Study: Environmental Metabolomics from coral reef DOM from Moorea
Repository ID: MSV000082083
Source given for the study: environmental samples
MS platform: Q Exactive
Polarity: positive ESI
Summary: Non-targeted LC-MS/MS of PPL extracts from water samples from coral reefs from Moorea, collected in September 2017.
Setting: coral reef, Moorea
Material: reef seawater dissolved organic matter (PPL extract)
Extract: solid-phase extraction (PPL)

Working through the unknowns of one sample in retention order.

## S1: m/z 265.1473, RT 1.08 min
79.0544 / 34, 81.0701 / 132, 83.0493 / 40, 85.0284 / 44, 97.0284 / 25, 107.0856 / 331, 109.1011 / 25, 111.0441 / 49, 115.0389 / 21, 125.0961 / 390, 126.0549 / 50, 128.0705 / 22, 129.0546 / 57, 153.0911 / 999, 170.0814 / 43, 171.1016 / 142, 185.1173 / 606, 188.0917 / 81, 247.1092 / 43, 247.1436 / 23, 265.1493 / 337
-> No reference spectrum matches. Tentative formulas, best first: C12H25O4S+ 0.60. The first would be C12H24O4S as [M+H]+. Under C12H25O4S+: fragments: 185.1173 C10H17O3+, 171.1016 C9H15O3+, 153.0911 C9H13O2+, 129.0546 C6H9O3+, 125.0961 C8H13O+, 111.0441 C6H7O2+, 107.0856 C8H11+, 85.0284 C4H5O2+, 83.0493 C5H7O+, 81.0701 C6H9+.

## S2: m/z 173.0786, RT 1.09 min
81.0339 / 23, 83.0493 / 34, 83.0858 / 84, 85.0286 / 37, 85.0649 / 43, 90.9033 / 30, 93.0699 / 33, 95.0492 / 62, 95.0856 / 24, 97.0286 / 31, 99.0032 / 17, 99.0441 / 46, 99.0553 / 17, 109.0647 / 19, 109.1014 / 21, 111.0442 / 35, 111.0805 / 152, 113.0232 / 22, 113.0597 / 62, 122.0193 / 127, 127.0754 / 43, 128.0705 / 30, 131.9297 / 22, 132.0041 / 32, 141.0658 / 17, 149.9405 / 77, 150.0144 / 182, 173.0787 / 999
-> Ion formula probably C6H14NaO4+.

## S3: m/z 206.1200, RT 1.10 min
84.0445 / 14 <C4H6NO+>, 84.0810 / 42 <C5H10N+>, 86.0602 / 41 <C4H8NO+>, 88.0759 / 37 <C4H10NO+>, 97.0285 / 15 <C5H5O2+>, 97.0649 / 51 <C6H9O+>, 98.0602 / 40 <C5H8NO+>, 99.0441 / 164 <C5H7O2+>, 100.0757 / 16 <C5H10NO+>, 102.0551 / 24 <C4H8NO2+>, 110.0602 / 14 <C6H8NO+>, 111.0440 / 14 <C6H7O2+>, 112.0757 / 35 <C6H10NO+>, 113.0598 / 20 <C6H9O2+>, 114.0552 / 41 <C5H8NO2+>, 118.0863 / 95 <C5H12NO2+>, 132.1019 / 43, 142.0862 / 19 <C7H12NO2+>, 146.0605 / 18 <C9H8NO+>, 146.0964 / 13 <C10H12N+>, 147.0474 / 54, 156.0656 / 53, 156.1021 / 21 <C8H14NO2+>, 160.1120 / 40 <C11H14N+>, 174.0770 / 15, 174.1126 / 115, 188.1069 / 48 <C12H14NO+>, 206.1178 / 999 <C12H16NO2+ (precursor)>
-> Ion C12H16NO2+, likely [M+H]+ of C12H15NO2; structure open.

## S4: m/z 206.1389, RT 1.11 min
84.0445 / 70 <C4H6NO+>, 84.0810 / 235 <C5H10N+>, 86.0602 / 277 <C4H8NO+>, 88.0758 / 184 <C4H10NO+>, 97.0649 / 297 <C6H9O+>, 98.0602 / 202 <C5H8NO+>, 99.0442 / 771 <C5H7O2+>, 100.0757 / 81 <C5H10NO+>, 102.0550 / 146 <C4H8NO2+>, 110.0602 / 77 <C6H8NO+>, 111.0443 / 72 <C6H7O2+>, 112.0757 / 179 <C6H10NO+>, 113.0597 / 121 <C6H9O2+>, 114.0553 / 175, 114.0915 / 74 <C6H12NO+>, 116.0531 / 81, 118.0864 / 420 <C5H12NO2+>, 128.1070 / 73 <C7H14NO+>, 132.1019 / 203 <C6H14NO2+>, 142.0864 / 119 <C7H12NO2+>, 146.0599 / 122, 147.0475 / 304, 156.0657 / 246, 156.1021 / 129 <C8H14NO2+>, 160.1121 / 240, 174.1126 / 612 <C8H16NO3+>, 188.1070 / 267, 206.1384 / 999 <C9H20NO4+ (precursor)>
-> Ion C9H20NO4+, likely [M+H]+ of C9H19NO4; structure open.

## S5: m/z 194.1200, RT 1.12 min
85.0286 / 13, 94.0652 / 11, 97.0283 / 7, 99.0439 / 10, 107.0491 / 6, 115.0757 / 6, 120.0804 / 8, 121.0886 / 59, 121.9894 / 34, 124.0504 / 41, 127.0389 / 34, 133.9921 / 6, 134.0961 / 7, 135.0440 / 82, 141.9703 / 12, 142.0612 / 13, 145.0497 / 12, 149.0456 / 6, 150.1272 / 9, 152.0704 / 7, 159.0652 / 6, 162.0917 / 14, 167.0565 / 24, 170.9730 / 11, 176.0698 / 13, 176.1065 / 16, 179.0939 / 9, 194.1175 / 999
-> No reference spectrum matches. No formula scored well.

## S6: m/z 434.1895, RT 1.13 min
84.0810 / 24 <C5H10N+>, 110.0966 / 18 <C7H12N+>, 112.0396 / 33 <C5H6NO2+>, 112.1122 / 27 <C7H14N+>, 127.0866 / 92 <C6H11N2O+>, 129.1386 / 16 <C7H17N2+>, 151.0868 / 25 <C8H11N2O+>, 159.0586 / 27 <C6H11N2OS+>, 169.0974 / 227 <C8H13N2O2+>, 183.1130 / 25 <C9H15N2O2+>, 198.1607 / 20 <C10H20N3O+>, 201.0692 / 160, 235.0577 / 30, 240.1706 / 35 <C12H22N3O2+>, 252.0836 / 20, 257.1967 / 32 <C12H25N4O2+>, 266.0985 / 23 <C9H20N3O2S2+>, 272.1424 / 30 <C12H22N3O2S+>, 304.1151 / 25 <C12H22N3O2S2+>, 306.1307 / 57 <C12H24N3O2S2+>, 323.1569 / 117 <C12H27N4O2S2+>, 368.2299 / 15 <C17H30N5O4+>, 374.1686 / 33 <C15H28N5O2S2+>, 375.1522 / 30 <C15H27N4O3S2+>, 392.1787 / 43 <C15H30N5O3S2+>, 416.1805 / 76, 417.1626 / 18 <C17H29N4O4S2+>, 434.1897 / 999 <C17H32N5O4S2+ (precursor)>
-> Ion C17H32N5O4S2+, likely [M+H]+ of C17H31N5O4S2; structure open. Likely class: Carboxylic acids and derivatives.

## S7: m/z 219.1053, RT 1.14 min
79.0545 / 57 <C6H7+>, 81.0702 / 32, 83.0494 / 143 <C5H7O+>, 85.0286 / 45 <C4H5O2+>, 85.0650 / 127 <C5H9O+>, 87.0441 / 41 <C4H7O2+>, 93.0699 / 56 <C7H9+>, 95.0493 / 65 <C6H7O+>, 97.0285 / 35, 97.0649 / 528 <C6H9O+>, 99.0440 / 36, 101.0236 / 55 <C4H5O3+>, 101.0599 / 249 <C5H9O2+>, 111.0441 / 35, 111.0805 / 80 <C7H11O+>, 115.0391 / 98 <C5H7O3+>, 115.0754 / 999 <C6H11O2+>, 125.0598 / 350 <C7H9O2+>, 127.0583 / 39, 129.0546 / 110 <C6H9O3+>, 135.0473 / 47 <C5H11O2S+>, 139.0754 / 119 <C8H11O2+>, 157.0861 / 564 <C8H13O3+>, 159.0653 / 68, 159.0809 / 34, 173.0963 / 39, 202.1232 / 43, 219.1057 / 570 <C10H19O3S+ (precursor)>
-> Ion formula probably C10H19O3S+. A better scan would help confirm this.

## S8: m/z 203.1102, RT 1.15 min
81.0336 / 24, 81.0701 / 116 <C6H9+>, 83.0493 / 25, 86.0966 / 25, 95.0855 / 155 <C7H11+>, 97.0648 / 118 <C6H9O+>, 99.0441 / 999 <C5H7O2+>, 113.0598 / 21, 113.0960 / 27, 123.0804 / 127 <C8H11O+>, 141.0910 / 398 <C8H13O2+>, 169.0974 / 29, 170.1051 / 36, 171.0629 / 23, 203.1104 / 343 <C10H19O2S+ (precursor)>
-> Ion formula probably C10H19O2S+.

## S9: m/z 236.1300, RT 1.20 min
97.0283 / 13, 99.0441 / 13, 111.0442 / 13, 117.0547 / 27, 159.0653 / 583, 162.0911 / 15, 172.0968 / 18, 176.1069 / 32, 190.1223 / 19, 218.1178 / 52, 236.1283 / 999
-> Ion formula probably C13H18NO3+.

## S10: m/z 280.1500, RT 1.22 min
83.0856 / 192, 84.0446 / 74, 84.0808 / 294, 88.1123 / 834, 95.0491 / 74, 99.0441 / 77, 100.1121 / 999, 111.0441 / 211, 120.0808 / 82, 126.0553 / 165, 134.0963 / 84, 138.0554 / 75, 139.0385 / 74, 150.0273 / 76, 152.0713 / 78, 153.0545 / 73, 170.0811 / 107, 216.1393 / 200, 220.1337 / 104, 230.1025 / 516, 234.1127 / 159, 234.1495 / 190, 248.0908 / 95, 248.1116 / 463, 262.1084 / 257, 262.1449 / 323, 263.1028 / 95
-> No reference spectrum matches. No formula scored well. Small ions: 170.0811 C8H12NO3+, 100.1121 C6H14N+, 99.0441 C5H7O2+, 95.0491 C6H7O+, 88.1123 C5H14N+, 84.0808 C5H10N+, 84.0446 C4H6NO+.

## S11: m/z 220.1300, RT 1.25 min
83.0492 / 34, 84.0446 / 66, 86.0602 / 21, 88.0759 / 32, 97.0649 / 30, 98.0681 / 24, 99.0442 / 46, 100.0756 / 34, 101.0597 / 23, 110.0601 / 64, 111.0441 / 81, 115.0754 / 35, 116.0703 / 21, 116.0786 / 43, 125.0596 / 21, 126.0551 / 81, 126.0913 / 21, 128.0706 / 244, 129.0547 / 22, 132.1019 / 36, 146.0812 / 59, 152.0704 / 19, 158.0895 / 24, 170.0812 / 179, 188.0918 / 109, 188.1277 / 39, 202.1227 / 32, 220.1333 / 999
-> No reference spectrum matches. Tentative formulas, best first: C8H18N3O4+ 0.63. The first would be C8H17N3O4 as [M+H]+. Under C8H18N3O4+: assigned ions: 146.0812 C6H12NO3+, 132.1019 C6H14NO2+, 129.0547 C6H9O3+, 128.0706 C6H10NO2+, 126.0913 C7H12NO+, 126.0551 C6H8NO2+, 125.0596 C7H9O2+, 116.0703 C5H10NO2+, 115.0754 C6H11O2+, 111.0441 C6H7O2+, 110.0601 C6H8NO+, 101.0597 C5H9O2+, 100.0756 C5H10NO+, 99.0442 C5H7O2+, 97.0649 C6H9O+, 88.0759 C4H10NO+, 86.0602 C4H8NO+, 84.0446 C4H6NO+, 83.0492 C5H7O+.

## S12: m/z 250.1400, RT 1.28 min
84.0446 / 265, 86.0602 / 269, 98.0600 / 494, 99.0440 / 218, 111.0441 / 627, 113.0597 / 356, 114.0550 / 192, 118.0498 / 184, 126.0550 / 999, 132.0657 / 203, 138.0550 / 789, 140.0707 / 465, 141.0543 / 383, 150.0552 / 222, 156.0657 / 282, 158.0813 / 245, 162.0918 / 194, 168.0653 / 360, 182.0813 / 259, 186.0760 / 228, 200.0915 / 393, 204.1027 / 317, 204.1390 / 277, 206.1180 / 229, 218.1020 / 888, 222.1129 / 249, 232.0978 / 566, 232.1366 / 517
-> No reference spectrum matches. No formula scored well. Small ions: 158.0813 C7H12NO3+, 156.0657 C7H10NO3+, 141.0543 C7H9O3+, 140.0707 C7H10NO2+, 132.0657 C5H10NO3+, 126.0550 C6H8NO2+, 118.0498 C4H8NO3+, 114.0550 C5H8NO2+, 113.0597 C6H9O2+, 111.0441 C6H7O2+, 99.0440 C5H7O2+, 98.0600 C5H8NO+, 86.0602 C4H8NO+, 84.0446 C4H6NO+.

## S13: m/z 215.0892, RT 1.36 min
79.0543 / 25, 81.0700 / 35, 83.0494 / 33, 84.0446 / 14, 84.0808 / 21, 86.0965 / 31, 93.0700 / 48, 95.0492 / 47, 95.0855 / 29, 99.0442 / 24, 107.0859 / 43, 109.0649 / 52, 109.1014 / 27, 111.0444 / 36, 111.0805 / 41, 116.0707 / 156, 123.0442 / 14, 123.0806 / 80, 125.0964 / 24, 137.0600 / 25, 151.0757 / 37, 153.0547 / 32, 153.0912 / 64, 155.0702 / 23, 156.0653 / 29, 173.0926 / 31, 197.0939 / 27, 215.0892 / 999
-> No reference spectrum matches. No formula scored well. Small ions: 173.0926 C7H13N2O3+, 156.0653 C7H10NO3+, 84.0808 C5H10N+, 84.0446 C4H6NO+, 79.0543 C6H7+.

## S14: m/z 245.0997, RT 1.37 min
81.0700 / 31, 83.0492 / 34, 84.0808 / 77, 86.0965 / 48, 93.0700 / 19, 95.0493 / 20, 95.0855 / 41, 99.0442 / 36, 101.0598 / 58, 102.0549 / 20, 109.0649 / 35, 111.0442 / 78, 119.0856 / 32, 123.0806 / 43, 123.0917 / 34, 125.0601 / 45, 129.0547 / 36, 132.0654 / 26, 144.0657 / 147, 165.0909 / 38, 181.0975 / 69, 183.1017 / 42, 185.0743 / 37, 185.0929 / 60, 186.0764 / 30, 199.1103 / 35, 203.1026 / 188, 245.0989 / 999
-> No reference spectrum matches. No formula scored well. Small ions: 123.0917 C7H11N2+, 119.0856 C9H11+, 109.0649 C7H9O+, 102.0549 C4H8NO2+, 101.0598 C5H9O2+, 95.0855 C7H11+, 95.0493 C6H7O+, 93.0700 C7H9+, 86.0965 C5H12N+, 84.0808 C5H10N+, 83.0492 C5H7O+, 81.0700 C6H9+.

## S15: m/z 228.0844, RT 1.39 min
84.0810 / 37, 86.0961 / 43 <C5H12N+>, 87.0442 / 46 <C4H7O2+>, 95.0852 / 76 <C7H11+>, 100.1119 / 80 <C6H14N+>, 101.1154 / 68, 107.0851 / 32, 111.0441 / 33, 117.0544 / 45 <C5H9O3+>, 123.0805 / 40 <C8H11O+>, 126.0907 / 34, 128.0703 / 31, 142.0863 / 34, 150.0910 / 34, 151.0748 / 76, 163.9400 / 126, 168.1007 / 37, 168.1385 / 145, 169.0857 / 44, 181.9506 / 45, 182.0801 / 33, 182.1171 / 75, 183.1123 / 79, 196.0582 / 999 <C7H11NNaO4+>, 210.0757 / 44, 210.1119 / 35, 210.1476 / 212, 228.0827 / 471 <C8H15NNaO5+ (precursor)>
-> Ion C8H15NNaO5+, likely [M+Na]+ of C8H15NO5; structure open.

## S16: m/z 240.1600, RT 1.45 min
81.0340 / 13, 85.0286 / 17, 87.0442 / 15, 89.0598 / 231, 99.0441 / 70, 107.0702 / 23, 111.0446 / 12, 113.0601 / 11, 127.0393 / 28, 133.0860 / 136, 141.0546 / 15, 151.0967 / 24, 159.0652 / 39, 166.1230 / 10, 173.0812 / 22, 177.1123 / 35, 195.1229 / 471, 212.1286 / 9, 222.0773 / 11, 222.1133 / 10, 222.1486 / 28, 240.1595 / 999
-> Ion formula probably C13H22NO3+. A better scan would help confirm this.

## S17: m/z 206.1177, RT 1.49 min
86.0601 / 27 <C4H8NO+>, 88.0758 / 38 <C4H10NO+>, 96.0443 / 24 <C5H6NO+>, 98.0603 / 20 <C5H8NO+>, 100.0393 / 24 <C4H6NO2+>, 100.0755 / 8 <C5H10NO+>, 104.0708 / 22 <C4H10NO2+>, 113.0597 / 35 <C6H9O2+>, 114.0550 / 51 <C5H8NO2+>, 116.0528 / 10, 118.0862 / 15 <C5H12NO2+>, 128.0706 / 125 <C6H10NO2+>, 132.0656 / 99, 132.1018 / 20, 142.0499 / 54, 142.0865 / 20 <C7H12NO2+>, 146.0604 / 25 <C9H8NO+>, 146.0811 / 94, 146.0961 / 12 <C10H12N+>, 147.0471 / 8, 150.0913 / 13 <C9H12NO+>, 156.0656 / 90, 160.1118 / 21 <C11H14N+>, 174.0766 / 37, 174.1132 / 16, 188.0917 / 16, 188.1072 / 19 <C12H14NO+>, 206.1177 / 999 <C12H16NO2+ (precursor)>
-> Ion formula probably C12H16NO2+.

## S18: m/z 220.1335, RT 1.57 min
83.0494 / 46 <C5H7O+>, 84.0447 / 18 <C4H6NO+>, 84.0525 / 23, 85.0650 / 34 <C5H9O+>, 86.0683 / 24, 97.0282 / 12 <C5H5O2+>, 97.0649 / 108 <C6H9O+>, 98.0682 / 119, 101.0599 / 102 <C5H9O2+>, 102.0631 / 83, 110.0604 / 17 <C6H8NO+>, 111.0441 / 43 <C6H7O2+>, 113.0599 / 20 <C6H9O2+>, 115.0387 / 14, 125.0598 / 59 <C7H9O2+>, 126.0547 / 24 <C6H8NO2+>, 126.0630 / 81, 128.0707 / 69 <C6H10NO2+>, 129.0547 / 40, 130.0581 / 43, 138.0917 / 16 <C8H12NO+>, 156.0655 / 12, 158.0894 / 33, 170.0813 / 65, 174.1278 / 27 <C12H16N+>, 188.0921 / 35, 202.1227 / 29 <C13H16NO+>, 220.1331 / 999 <C13H18NO2+ (precursor)>
-> Ion C13H18NO2+, likely [M+H]+ of C13H17NO2; structure open.

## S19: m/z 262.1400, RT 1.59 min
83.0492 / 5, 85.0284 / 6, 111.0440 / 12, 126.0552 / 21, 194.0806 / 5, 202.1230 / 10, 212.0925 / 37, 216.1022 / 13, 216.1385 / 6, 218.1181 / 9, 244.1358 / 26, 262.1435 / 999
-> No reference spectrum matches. No formula scored well. Small ions: 126.0552 C6H8NO2+, 111.0440 C6H7O2+, 85.0284 C4H5O2+, 83.0492 C5H7O+.
